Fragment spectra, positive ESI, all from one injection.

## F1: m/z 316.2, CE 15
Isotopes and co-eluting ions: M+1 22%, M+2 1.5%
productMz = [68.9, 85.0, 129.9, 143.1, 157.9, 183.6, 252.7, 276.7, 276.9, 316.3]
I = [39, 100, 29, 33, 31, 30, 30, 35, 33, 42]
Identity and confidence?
Tentative composition C17H34NO4+. The call may need more than this one scan. Eluted at 631 s.

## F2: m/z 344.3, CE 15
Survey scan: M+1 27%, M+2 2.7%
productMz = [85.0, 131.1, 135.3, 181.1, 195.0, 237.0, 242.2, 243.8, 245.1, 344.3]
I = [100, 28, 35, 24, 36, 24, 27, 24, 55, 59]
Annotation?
Tentative composition C19H38NO4+. The call may need more than this one scan. Eluted at 656 s.

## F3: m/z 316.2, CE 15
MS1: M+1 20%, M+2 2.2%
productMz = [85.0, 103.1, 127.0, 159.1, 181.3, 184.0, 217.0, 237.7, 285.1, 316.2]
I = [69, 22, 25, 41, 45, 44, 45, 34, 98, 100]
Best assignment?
Tentative composition C17H34NO4+. The call may need more than this one scan. Eluted at 629 s.

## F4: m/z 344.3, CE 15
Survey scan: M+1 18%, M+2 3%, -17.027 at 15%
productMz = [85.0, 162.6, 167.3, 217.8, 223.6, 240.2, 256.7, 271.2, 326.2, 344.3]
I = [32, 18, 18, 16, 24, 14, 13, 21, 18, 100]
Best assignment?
Tentative composition C19H38NO4+. The call may need more than this one scan. Eluted at 659 s.

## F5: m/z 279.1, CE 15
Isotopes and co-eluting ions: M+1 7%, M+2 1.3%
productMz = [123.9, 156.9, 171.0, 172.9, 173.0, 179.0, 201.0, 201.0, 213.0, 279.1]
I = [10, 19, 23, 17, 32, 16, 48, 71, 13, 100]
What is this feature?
Composition C18H16OP+; not identified further. This scan alone may not settle the call. Eluted at 656 s.

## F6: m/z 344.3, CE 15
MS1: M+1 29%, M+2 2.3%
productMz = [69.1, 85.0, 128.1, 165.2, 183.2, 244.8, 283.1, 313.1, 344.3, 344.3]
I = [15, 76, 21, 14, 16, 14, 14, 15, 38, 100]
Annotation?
Tentative composition C19H38NO4+. The call may need more than this one scan. Eluted at 650 s.

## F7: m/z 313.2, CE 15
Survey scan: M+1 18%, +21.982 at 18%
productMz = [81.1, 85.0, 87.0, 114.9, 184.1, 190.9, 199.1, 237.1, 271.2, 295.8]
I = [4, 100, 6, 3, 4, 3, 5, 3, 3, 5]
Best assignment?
Tentative composition C18H33O4+. The call may need more than this one scan. Eluted at 641 s.

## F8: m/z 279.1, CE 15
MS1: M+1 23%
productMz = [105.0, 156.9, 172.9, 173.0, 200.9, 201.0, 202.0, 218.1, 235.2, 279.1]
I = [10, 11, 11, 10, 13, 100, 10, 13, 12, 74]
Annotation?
Composition C18H16OP+; not identified further. This scan alone may not settle the call. Eluted at 649 s.

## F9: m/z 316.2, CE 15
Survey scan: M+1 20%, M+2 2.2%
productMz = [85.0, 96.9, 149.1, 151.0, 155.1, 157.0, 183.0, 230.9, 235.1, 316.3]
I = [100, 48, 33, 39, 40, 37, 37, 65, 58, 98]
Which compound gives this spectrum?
Tentative composition C17H34NO4+. The call may need more than this one scan. Eluted at 630 s.

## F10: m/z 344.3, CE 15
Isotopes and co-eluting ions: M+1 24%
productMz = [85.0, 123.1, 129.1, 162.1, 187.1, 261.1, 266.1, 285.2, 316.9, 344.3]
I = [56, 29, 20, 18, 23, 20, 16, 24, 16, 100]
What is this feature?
Tentative composition C19H38NO4+. The call may need more than this one scan. Eluted at 637 s.

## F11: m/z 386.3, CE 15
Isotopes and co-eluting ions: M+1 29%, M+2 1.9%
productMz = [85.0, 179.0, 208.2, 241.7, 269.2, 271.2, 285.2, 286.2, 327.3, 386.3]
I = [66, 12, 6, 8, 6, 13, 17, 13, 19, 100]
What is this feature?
Tentative composition C22H44NO4+. The call may need more than this one scan. Eluted at 655 s.

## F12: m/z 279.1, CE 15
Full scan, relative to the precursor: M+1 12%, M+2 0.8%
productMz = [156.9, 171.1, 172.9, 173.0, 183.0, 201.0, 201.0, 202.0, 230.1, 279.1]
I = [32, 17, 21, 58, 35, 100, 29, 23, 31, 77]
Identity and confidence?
Composition C18H16OP+; not identified further. This scan alone may not settle the call. Eluted at 650 s.

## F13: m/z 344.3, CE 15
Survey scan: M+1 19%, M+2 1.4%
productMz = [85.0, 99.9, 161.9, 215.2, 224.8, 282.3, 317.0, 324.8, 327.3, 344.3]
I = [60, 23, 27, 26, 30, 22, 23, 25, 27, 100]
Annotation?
Tentative composition C19H38NO4+. The call may need more than this one scan. Eluted at 648 s.

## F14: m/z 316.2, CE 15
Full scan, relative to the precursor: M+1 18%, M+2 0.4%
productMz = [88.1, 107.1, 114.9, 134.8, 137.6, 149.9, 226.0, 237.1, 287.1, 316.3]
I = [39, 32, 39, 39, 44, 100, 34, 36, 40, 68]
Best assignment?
Tentative composition C17H34NO4+. The call may need more than this one scan. Eluted at 634 s.

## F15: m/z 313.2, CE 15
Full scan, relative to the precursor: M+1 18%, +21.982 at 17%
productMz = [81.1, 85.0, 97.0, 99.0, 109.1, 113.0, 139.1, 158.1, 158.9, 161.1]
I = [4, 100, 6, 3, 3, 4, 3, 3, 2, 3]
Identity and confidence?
Tentative composition C18H33O4+. The call may need more than this one scan. Eluted at 639 s.

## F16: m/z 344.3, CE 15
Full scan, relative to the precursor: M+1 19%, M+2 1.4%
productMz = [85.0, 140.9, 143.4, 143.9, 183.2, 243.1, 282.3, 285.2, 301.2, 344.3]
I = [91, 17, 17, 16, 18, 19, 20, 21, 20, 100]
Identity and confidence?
Tentative composition C19H38NO4+. The call may need more than this one scan. Eluted at 648 s.

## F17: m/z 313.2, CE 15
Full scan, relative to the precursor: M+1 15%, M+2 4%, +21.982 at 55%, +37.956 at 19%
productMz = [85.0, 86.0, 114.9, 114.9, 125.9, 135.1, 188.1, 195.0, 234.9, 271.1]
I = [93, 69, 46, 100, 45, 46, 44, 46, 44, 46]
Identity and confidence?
Tentative composition C18H33O4+. The call may need more than this one scan. Eluted at 646 s.

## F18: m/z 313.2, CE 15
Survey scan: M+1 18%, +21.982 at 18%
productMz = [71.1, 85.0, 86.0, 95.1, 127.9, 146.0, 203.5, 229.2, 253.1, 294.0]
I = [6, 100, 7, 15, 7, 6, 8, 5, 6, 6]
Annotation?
Tentative composition C18H33O4+. The call may need more than this one scan. Eluted at 641 s.

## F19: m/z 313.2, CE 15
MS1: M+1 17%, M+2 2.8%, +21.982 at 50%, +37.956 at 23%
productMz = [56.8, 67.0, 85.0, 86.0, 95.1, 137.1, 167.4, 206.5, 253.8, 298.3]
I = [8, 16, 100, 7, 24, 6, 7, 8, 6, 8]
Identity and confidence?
Tentative composition C18H33O4+. The call may need more than this one scan. Eluted at 637 s.

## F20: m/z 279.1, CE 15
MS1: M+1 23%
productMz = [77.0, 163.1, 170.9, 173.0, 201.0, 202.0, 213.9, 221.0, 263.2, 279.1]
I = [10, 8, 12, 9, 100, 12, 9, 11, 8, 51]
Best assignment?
Composition C18H16OP+; not identified further. This scan alone may not settle the call. Eluted at 648 s.

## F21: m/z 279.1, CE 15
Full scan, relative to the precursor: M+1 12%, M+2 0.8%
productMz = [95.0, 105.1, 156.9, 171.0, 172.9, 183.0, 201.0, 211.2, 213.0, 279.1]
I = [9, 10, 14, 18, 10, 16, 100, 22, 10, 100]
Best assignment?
Composition C18H16OP+; not identified further. This scan alone may not settle the call. Eluted at 651 s.

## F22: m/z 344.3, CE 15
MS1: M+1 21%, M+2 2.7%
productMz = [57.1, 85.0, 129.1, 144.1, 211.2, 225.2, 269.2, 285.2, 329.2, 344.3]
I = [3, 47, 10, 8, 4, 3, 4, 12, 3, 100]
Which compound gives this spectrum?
Tentative composition C19H38NO4+. The call may need more than this one scan. Eluted at 633 s.

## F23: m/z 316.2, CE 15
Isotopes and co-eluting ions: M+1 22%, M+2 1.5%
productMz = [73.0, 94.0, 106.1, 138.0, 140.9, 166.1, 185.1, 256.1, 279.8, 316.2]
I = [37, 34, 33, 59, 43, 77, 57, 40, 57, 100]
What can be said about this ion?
Tentative composition C17H34NO4+. The call may need more than this one scan. Eluted at 633 s.

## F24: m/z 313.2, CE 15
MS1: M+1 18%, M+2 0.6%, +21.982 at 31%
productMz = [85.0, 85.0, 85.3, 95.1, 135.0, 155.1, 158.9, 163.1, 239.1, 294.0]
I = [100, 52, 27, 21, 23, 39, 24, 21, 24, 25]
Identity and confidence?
Tentative composition C18H33O4+. The call may need more than this one scan. Eluted at 643 s.

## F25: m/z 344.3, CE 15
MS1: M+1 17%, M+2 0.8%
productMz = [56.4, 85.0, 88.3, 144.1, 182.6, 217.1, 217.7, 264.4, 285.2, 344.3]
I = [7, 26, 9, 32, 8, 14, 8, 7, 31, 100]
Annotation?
Tentative composition C19H38NO4+. The call may need more than this one scan. Eluted at 634 s.

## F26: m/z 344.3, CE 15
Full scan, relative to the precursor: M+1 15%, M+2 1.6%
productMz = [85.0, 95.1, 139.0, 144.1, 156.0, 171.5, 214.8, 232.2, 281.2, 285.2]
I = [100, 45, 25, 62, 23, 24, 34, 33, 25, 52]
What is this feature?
Tentative composition C19H38NO4+. The call may need more than this one scan. Eluted at 654 s.

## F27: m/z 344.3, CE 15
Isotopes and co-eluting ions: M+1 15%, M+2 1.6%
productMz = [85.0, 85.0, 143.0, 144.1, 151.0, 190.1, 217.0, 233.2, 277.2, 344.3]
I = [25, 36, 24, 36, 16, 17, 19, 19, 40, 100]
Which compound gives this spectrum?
Tentative composition C19H38NO4+. The call may need more than this one scan. Eluted at 654 s.

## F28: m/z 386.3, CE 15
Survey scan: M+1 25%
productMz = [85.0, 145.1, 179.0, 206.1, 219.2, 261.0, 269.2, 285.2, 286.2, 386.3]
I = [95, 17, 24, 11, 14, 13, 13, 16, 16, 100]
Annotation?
Tentative composition C22H44NO4+. The call may need more than this one scan. Eluted at 652 s.

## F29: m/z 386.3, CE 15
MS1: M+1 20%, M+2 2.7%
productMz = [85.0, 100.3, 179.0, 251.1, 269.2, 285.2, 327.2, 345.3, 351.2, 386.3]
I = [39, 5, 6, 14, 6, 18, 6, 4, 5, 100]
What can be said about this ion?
Tentative composition C22H44NO4+. The call may need more than this one scan. Eluted at 654 s.

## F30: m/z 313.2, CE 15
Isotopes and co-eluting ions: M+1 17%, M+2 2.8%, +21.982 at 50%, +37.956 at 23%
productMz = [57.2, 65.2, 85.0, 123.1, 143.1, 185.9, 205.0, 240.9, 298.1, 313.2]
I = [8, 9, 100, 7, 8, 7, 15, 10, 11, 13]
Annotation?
Tentative composition C18H33O4+. The call may need more than this one scan. Eluted at 637 s.

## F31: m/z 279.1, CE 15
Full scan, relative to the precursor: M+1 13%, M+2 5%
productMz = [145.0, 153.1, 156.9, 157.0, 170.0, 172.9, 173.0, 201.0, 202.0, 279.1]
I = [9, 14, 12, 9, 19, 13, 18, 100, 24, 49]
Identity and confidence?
Composition C18H16OP+; not identified further. This scan alone may not settle the call. Eluted at 636 s.

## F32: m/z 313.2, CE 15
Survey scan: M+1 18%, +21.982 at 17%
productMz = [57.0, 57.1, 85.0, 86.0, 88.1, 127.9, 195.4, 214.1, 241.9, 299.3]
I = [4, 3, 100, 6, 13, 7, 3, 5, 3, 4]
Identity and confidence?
Tentative composition C18H33O4+. The call may need more than this one scan. Eluted at 638 s.

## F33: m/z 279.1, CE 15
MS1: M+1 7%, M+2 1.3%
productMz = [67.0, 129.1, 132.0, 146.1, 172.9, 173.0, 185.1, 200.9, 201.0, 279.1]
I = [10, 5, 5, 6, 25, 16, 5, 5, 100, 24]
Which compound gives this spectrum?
Composition C18H16OP+; not identified further. This scan alone may not settle the call. Eluted at 658 s.

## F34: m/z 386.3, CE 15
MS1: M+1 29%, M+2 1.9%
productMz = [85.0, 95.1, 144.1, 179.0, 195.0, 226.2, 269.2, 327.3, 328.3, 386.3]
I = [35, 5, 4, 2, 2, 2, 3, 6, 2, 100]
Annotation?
Tentative composition C22H44NO4+. The call may need more than this one scan. Eluted at 656 s.

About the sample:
MS platform: Waters SYNAPT G2-S
